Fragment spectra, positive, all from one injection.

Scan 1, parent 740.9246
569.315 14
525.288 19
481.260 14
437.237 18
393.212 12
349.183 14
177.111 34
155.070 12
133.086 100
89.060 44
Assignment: Fragments with one fitting formula: 89.060 C4H9O2+. No confident formula. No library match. Retention 272 s.

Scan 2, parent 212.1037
212.104 13 precursor
170.092 12 C7H12N3O2+ (C2H2O lost)
166.097 9 C8H12N3O+ (CH2O2 lost)
153.065 33 C7H9N2O2+ from *C(Cc1cncn1C)C(=O)O
135.056 6 C7H7N2O+ (C2H7NO2 lost)
126.102 10 C6H12N3+ (C3H2O3 lost)
124.086 14 C6H10N3+ (C3H4O3 lost)
109.076 100 C6H9N2+
96.069 40
95.061 22 C5H7N2+ from *Cc1cncn1C
Assignment: Likely N-Acetyl-3-methylhistidine, CC(=O)NC(Cc1cncn1C)C(=O)O (C9H13N3O3, [M+H]+). Likely class: Carboxylic acids and derivatives. Retention 18 s.
Candidates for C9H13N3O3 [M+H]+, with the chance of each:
N-Acetyl-3-methylhistidine, CC(=O)NC(Cc1cncn1C)C(=O)O (0.78)
N-Acetyl-1-methyl-histidine, CC(=O)NC(Cc1cn(C)cn1)C(=O)O (0.03)
not listed (0.19)

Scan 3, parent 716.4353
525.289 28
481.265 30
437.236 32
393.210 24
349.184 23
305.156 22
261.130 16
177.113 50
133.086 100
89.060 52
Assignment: Fragments with one fitting formula: 89.060 C4H9O2+. No confident formula. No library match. Retention 269 s.

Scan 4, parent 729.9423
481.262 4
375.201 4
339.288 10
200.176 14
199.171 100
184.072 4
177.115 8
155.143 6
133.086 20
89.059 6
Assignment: Fragments with one fitting formula: 89.059 C4H9O2+. No confident formula. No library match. Retention 386 s.

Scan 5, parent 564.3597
548.337 10
547.336 26
221.134 14
186.122 11
177.112 47 C8H17O4+ from *CCOCCOCCOCCO
134.088 10
133.087 100
129.102 37
89.060 62 C4H9O2+ from *CCOCCO
70.066 9
Assignment: Likely dodecaethylene glycol, OCCOCCOCCOCCOCCOCCOCCOCCOCCOCCOCCOCCO (C24H50O13, [M+NH4]+). Likely class: Organooxygen compounds. Retention 229 s.
Candidates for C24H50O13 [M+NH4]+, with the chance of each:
dodecaethylene glycol, OCCOCCOCCOCCOCCOCCOCCOCCOCCOCCOCCOCCO (0.75)
not listed (0.25)

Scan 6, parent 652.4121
652.410 14 precursor
636.385 13
635.383 21
622.031 6
337.101 7
265.167 6
221.138 10 C10H21O5+ from *CCOCCOCCOCCOCCO
177.112 46 C8H17O4+ from *CCOCCOCCOCCO
133.086 100
89.059 39
Assignment: Likely HO-PEG14-OH, OCCOCCOCCOCCOCCOCCOCCOCCOCCOCCOCCOCCOCCOCCO (C28H58O15, [M+NH4]+). Likely class: Organooxygen compounds. Retention 239 s.
Candidates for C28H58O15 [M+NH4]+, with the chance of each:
HO-PEG14-OH, OCCOCCOCCOCCOCCOCCOCCOCCOCCOCCOCCOCCOCCOCCO (0.85)
not listed (0.15)

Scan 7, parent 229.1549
229.155 86 precursor
170.081 3
143.090 5
142.086 100 C7H12NO2+ (C4H9NO lost)
124.076 6 C7H10NO+
114.093 4
114.057 9
110.071 10
96.080 5 C6H10N+
70.066 10 C4H8N+
Assignment: Tentatively Tmap, CC(C(=O)N1CCCC1C(=O)[O-])[N+](C)(C)C (C11H21N2O3, [M]+). Retention 23 s.
Candidates, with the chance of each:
Tmap, CC(C(=O)N1CCCC1C(=O)[O-])[N+](C)(C)C as [M]+ (0.68)
C[N+](C)(C)CCC(=O)N1CCCC1C(=O)O as [M]+ (in silico) (0.03)
not listed (0.29)

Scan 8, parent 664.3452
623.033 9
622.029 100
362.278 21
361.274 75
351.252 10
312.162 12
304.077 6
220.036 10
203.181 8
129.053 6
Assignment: The ion is C31H55NO12P+. Retention 394 s.

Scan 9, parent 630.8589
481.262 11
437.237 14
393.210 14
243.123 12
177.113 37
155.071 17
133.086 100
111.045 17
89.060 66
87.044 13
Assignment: Fragments with one fitting formula: 155.071 C8H11O3+, 111.045 C6H7O2+, 89.060 C4H9O2+, 87.044 C4H7O2+. No confident formula. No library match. Retention 263 s.

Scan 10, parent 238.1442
238.142 8 precursor
179.128 8
178.123 100 C11H16NO+ (C2H4O2 lost)
150.130 4
149.082 3
148.074 15
137.097 5 C9H13O+
136.112 32 C9H14N+
119.085 6
109.066 10 C7H9O+
Assignment: Likely formula C13H19NO3 ([M+H]+, ion C13H20NO3+). A better scan would help confirm this. Retention 326 s.

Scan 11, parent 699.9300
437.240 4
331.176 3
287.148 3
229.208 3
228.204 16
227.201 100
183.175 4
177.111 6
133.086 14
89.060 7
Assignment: Fragments with one fitting formula: 89.060 C4H9O2+. No confident formula. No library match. Retention 416 s.

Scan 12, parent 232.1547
232.158 11
173.083 13
144.103 24
129.076 3
114.065 6
86.033 8
85.029 100 C4H5O2+
84.081 5 C5H10N+
Assignment: The ion is C11H22NO4+. Likely class: Fatty Acyls. A better scan would help confirm this. Retention 35 s.

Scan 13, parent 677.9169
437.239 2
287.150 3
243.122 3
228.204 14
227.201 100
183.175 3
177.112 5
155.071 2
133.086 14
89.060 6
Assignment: Fragments with one fitting formula: 89.060 C4H9O2+. No confident formula. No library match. Retention 420 s.

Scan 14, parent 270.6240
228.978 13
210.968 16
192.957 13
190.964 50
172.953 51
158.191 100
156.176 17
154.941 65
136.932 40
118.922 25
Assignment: Likely inorganic or metal-containing ion. Retention 403 s.

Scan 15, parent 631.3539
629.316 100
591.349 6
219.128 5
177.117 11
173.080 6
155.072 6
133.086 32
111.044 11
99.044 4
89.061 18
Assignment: Best ion formula, uncertain: C28H55O15+. A better scan would help confirm this. Some main peaks are unassigned, so the spectrum may be mixed. Retention 233 s.

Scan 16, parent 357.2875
357.288 100 precursor
340.261 36 C18H34N3O3+ (NH3 lost)
298.237 30 C17H32NO3+ from *CCCC(NC(=O)CCCCCCCCC)C(=O)OCC
187.129 6
186.124 100 C8H16N3O2+ from *C(CCCN=C(N)N)C(=O)OCC
172.169 6 C10H22NO+ from *NC(=O)CCCCCCCCC
158.093 24 C6H12N3O2+
144.103 27 C7H14NO2+
112.087 20 C5H10N3+
70.065 6 C4H8N+
Assignment: Likely CCCCCCCCCC(=O)NC(CCCN=C(N)N)C(=O)OCC (C18H36N4O3, [M+H]+). Likely class: Carboxylic acids and derivatives. Retention 331 s.
Candidates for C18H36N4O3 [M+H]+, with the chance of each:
CCCCCCCCCC(=O)NC(CCCN=C(N)N)C(=O)OCC (0.78)
not listed (0.22)

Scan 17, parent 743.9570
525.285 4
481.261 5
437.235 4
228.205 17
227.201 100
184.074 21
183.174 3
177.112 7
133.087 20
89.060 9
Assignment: Fragments with one fitting formula: 89.060 C4H9O2+. No confident formula. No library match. Retention 413 s.

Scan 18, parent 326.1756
326.177 13 precursor
165.115 43 C10H15NO+•
164.107 5 C10H14NO+ from *CC=CC=CC(=O)N1CCCC1
161.060 20 C10H9O2+ from *CC=Cc1ccc2c(c1)OCO2
150.091 33 C9H12NO+ from *C=CC=CC(=O)N1CCCC1
132.053 9
131.049 100 C9H7O+
103.055 21 C8H7+
99.065 5
98.061 49 C5H8NO+ from *C(=O)N1CCCC1
Assignment: Likely O=C(C=CC=CCCC=Cc1ccc2c(c1)OCO2)N1CCCC1 (C20H23NO3, [M+H]+). Likely class: Benzodioxoles. Retention 398 s.
Candidates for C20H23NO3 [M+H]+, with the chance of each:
O=C(C=CC=CCCC=Cc1ccc2c(c1)OCO2)N1CCCC1 (0.70)
not listed (0.30)

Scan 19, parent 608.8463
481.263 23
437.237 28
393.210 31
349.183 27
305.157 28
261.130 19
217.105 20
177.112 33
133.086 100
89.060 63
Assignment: Fragments with one fitting formula: 89.060 C4H9O2+. No confident formula. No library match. Retention 258 s.

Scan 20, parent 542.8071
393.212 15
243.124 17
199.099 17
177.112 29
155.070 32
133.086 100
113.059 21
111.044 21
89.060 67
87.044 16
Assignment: Fragments with one fitting formula: 111.044 C6H7O2+, 89.060 C4H9O2+, 87.044 C4H7O2+. No confident formula. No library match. Retention 253 s.

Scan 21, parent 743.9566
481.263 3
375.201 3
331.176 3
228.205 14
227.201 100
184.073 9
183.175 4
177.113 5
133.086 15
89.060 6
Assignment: Fragments with one fitting formula: 89.060 C4H9O2+. No confident formula. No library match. Retention 417 s.

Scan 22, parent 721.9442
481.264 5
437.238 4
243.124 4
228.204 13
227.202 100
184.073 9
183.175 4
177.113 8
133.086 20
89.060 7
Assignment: Fragments with one fitting formula: 89.060 C4H9O2+. No confident formula. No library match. Retention 413 s.

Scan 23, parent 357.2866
357.287 65 precursor
340.259 26 C18H34N3O3+ (NH3 lost)
298.237 21 C17H32NO3+ from *CCCC(NC(=O)CCCCCCCCC)C(=O)OCC
187.129 10
186.124 100 C8H16N3O2+ from *C(CCCN=C(N)N)C(=O)OCC
158.093 22 C6H12N3O2+
144.102 32 C7H14NO2+
115.087 8 C5H11N2O+
112.087 20 C5H10N3+
70.064 9
Assignment: Likely CCCCCCCCCC(=O)NC(CCCN=C(N)N)C(=O)OCC (C18H36N4O3, [M+H]+). Likely class: Carboxylic acids and derivatives. Retention 333 s.
Candidates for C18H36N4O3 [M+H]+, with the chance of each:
CCCCCCCCCC(=O)NC(CCCN=C(N)N)C(=O)OCC (0.78)
not listed (0.22)

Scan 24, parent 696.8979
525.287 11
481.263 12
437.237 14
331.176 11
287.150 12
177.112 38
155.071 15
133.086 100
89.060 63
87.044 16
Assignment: Fragments with one fitting formula: 155.071 C8H11O3+, 89.060 C4H9O2+, 87.044 C4H7O2+. No confident formula. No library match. Retention 269 s.

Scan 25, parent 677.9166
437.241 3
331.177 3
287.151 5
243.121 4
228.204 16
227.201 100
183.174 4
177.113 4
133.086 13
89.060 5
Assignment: Fragments with one fitting formula: 89.060 C4H9O2+. No confident formula. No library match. Retention 415 s.

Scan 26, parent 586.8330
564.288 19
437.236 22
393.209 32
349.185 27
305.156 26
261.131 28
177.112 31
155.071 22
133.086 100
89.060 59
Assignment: Fragments with one fitting formula: 155.071 C8H11O3+, 89.060 C4H9O2+. No confident formula. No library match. Retention 256 s.

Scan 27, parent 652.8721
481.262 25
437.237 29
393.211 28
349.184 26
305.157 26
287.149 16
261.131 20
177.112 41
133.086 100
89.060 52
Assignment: Fragments with one fitting formula: 89.060 C4H9O2+. No confident formula. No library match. Retention 263 s.

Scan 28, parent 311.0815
311.081 18 precursor
245.104 11 C12H13N4O2+ (H2O2S lost)
218.024 8 C6H8N3O4S+ from *S(=O)(=O)Nc1cc(OC)nc(OC)n1
173.059 7
156.077 100 C6H10N3O2+ from *Nc1cc(OC)nc(OC)n1
156.012 39 C6H6NO2S+ from *S(=O)(=O)c1ccc(N)cc1
155.069 8
154.061 11 C6H8N3O2+ from *Nc1cc(OC)nc(OC)n1
108.045 36 C6H6NO+
92.050 19 C6H6N+ from *c1ccc(N)cc1
Assignment: Likely Sulfadimethoxine, COc1cc(NS(=O)(=O)c2ccc(N)cc2)nc(OC)n1 (C12H14N4O4S, [M+H]+). Likely class: Benzene and substituted derivatives. Retention 262 s.
Candidates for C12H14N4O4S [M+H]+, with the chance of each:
Sulfadimethoxine, COc1cc(NS(=O)(=O)c2ccc(N)cc2)nc(OC)n1 (0.79)
sulphamoprine, COc1cc(OC)nc(NS(=O)(=O)c2ccc(N)cc2)n1 (0.09)
Sulfadoxine, COc1ncnc(NS(=O)(=O)c2ccc(N)cc2)c1OC (0.05)
not listed (0.07)

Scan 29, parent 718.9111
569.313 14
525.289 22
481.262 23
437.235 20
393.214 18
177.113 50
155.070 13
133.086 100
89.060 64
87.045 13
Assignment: Fragments with one fitting formula: 89.060 C4H9O2+, 87.045 C4H7O2+. No confident formula. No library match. Retention 270 s.

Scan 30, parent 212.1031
212.101 12
170.093 17 C7H12N3O2+ (C2H2O lost)
166.097 10 C8H12N3O+ (CH2O2 lost)
153.066 44 C7H9N2O2+ from *C(Cc1cncn1C)C(=O)O
135.054 10
126.103 11 C6H12N3+ (C3H2O3 lost)
124.087 17 C6H10N3+ (C3H4O3 lost)
109.076 100 C6H9N2+
96.069 44
95.060 28 C5H7N2+ from *Cc1cncn1C
Assignment: Likely N-Acetyl-3-methylhistidine, CC(=O)NC(Cc1cncn1C)C(=O)O (C9H13N3O3, [M+H]+). Likely class: Carboxylic acids and derivatives. Retention 14 s.
Candidates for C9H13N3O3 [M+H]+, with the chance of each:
N-Acetyl-3-methylhistidine, CC(=O)NC(Cc1cncn1C)C(=O)O (0.77)
N-Acetyl-1-methyl-histidine, CC(=O)NC(Cc1cn(C)cn1)C(=O)O (0.03)
not listed (0.20)

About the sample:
Source given for the study: food metagenome
Instrument: maXis
Preparation in this study: Standard ethanol extraction; C18 reversed-phase UHPLC; Bruker maXis Impact Q-TOF, positive polarity data-dependent MS/MS.
This injection: method: C18 RP-UHPLC, positive polarity, Bruker maXis Impact; extract: ethanol
Project: GFOP - Food - Plate5 meat
